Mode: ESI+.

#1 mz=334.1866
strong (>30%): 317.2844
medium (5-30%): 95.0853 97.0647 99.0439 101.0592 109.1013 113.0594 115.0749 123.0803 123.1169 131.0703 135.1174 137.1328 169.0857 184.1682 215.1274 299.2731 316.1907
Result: Ion formula probably C15H28NO7+. The call may need more than this one scan. Observed at 10.7 min.

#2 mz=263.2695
strong (>30%): 132.1384 [C7H18NO+ loss of C7H17NO]
medium (5-30%): 104.9922 245.1535
weak (<5%): 109.1010 121.1012 123.0802 137.0964 146.1543 175.1121 203.1077 205.0852 217.1216 217.1597 221.1171 227.1437 245.1171 245.1899 245.2267
Result: Ion formula probably C14H35N2O2+. (p = 0.74). Observed at 10.8 min.

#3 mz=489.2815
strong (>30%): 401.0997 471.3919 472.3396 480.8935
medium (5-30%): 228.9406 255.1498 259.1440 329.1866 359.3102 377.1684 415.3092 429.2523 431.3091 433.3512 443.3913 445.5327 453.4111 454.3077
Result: Ion formula probably C26H42NaO7+. A better scan would help confirm this. Observed at 10.8 min.

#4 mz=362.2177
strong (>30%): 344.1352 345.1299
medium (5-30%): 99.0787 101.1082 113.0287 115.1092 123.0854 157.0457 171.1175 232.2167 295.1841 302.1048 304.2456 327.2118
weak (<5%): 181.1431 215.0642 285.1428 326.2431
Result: Small ions: 101.1082 C5H13N2+. Observed at 10.7 min.

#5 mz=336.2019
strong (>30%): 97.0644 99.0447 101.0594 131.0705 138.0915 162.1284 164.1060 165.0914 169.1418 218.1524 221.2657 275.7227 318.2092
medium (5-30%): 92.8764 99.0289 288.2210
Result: Ion formula C15H30NO7+; adduct and structure open. Another ion of the same compound would help confirm this. Observed at 10.8 min.

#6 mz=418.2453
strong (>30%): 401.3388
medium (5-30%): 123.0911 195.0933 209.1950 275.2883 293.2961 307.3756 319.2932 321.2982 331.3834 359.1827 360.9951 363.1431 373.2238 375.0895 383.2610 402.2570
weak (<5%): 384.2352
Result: Neutral losses: CH3NO to 373.2238. Small ions: 123.0911 C7H11N2+. Observed at 10.9 min.

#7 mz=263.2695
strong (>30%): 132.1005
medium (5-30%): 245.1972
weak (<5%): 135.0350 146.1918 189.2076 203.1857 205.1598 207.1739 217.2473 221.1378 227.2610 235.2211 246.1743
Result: Ion formula probably C14H35N2O2+. A better scan would help confirm this. Observed at 10.8 min.

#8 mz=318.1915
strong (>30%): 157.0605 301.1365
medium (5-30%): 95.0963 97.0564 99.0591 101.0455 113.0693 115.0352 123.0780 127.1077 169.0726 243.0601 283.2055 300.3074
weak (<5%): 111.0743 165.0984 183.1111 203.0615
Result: Ion formula C15H28NO6+; adduct and structure open. A better scan would help confirm this. Some main peaks are unassigned, so the spectrum may be mixed. Observed at 10.7 min.

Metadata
Species: Homo sapiens
MS platform: LTQ Velos ETD
Sample: method: LC-MS/MS lipidomics positive mode; material: blood plasma; clinical group: undiagnosed disease network participant (proband or relative)
Project: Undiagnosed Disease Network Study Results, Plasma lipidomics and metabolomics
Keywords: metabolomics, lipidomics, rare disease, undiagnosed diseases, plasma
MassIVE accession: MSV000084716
